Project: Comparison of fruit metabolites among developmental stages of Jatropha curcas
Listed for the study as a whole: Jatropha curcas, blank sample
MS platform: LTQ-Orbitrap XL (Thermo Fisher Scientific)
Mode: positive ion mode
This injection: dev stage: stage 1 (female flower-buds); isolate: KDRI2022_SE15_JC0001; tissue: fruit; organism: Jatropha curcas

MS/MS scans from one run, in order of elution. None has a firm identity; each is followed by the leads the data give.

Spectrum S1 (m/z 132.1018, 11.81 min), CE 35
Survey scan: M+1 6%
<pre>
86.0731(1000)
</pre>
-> Ion formula C6H14NO2+; adduct and structure open. A better scan would help confirm this. (p = 0.90)

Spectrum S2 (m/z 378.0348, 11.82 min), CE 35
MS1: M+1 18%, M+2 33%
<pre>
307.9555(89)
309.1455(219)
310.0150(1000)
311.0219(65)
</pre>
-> Reads as inorganic or metal-containing ion. A better scan would help confirm this. (p = 0.78)

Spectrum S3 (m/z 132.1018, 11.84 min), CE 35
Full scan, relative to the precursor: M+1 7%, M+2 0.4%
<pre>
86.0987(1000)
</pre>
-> Ion formula C6H14NO2+; adduct and structure open. A better scan would help confirm this.

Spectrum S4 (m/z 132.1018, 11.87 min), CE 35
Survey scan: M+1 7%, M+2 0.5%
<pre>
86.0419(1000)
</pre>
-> Tentative composition C6H14NO2+. Much of the strong signal is not assigned to this ion.

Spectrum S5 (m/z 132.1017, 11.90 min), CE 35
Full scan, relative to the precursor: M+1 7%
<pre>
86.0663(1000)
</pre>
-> Ion formula C6H14NO2+; adduct and structure open. A better scan would help confirm this. Much of the strong signal is not assigned to this ion.

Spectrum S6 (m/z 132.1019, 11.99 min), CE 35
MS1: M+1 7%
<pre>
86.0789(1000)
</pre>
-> Ion formula C6H14NO2+; adduct and structure open. Much of the strong signal is not assigned to this ion.

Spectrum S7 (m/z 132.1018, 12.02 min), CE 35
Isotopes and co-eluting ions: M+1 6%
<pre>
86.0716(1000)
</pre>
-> Tentative composition C6H14NO2+. (p = 0.66)

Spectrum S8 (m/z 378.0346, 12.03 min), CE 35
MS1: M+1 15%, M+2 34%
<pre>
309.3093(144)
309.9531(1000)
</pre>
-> Reads as inorganic or metal-containing ion. A better scan would help confirm this. (p = 0.78)

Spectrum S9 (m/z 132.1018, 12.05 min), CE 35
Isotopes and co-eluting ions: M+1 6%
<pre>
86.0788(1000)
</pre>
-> Ion formula C6H14NO2+; adduct and structure open. A better scan would help confirm this. Much of the strong signal is not assigned to this ion.

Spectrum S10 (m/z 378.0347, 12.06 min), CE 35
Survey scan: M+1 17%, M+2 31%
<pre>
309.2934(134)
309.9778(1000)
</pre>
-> Reads as inorganic or metal-containing ion. A better scan would help confirm this. (p = 0.78)

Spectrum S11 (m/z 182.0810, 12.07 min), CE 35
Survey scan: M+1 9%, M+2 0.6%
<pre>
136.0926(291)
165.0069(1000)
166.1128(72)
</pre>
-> Tentative composition C9H12NO3+. A better scan would help confirm this. Much of the strong signal is not assigned to this ion.

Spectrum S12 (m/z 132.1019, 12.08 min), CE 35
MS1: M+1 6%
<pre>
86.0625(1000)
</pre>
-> Ion formula C6H14NO2+; adduct and structure open. A better scan would help confirm this. Much of the strong signal is not assigned to this ion.

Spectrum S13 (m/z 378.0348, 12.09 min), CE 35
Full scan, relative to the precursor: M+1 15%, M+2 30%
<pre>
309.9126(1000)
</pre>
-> Reads as inorganic or metal-containing ion. A better scan would help confirm this. (p = 0.78)

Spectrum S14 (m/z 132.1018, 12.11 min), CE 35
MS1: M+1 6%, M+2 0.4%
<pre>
86.0969(1000) <C5H12N+ (loss of CH2O2)>
</pre>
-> Ion formula C6H14NO2+; adduct and structure open. (p = 0.99)

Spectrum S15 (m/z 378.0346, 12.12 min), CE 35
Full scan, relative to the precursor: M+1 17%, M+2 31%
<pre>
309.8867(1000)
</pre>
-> Reads as inorganic or metal-containing ion. A better scan would help confirm this. (p = 0.78)
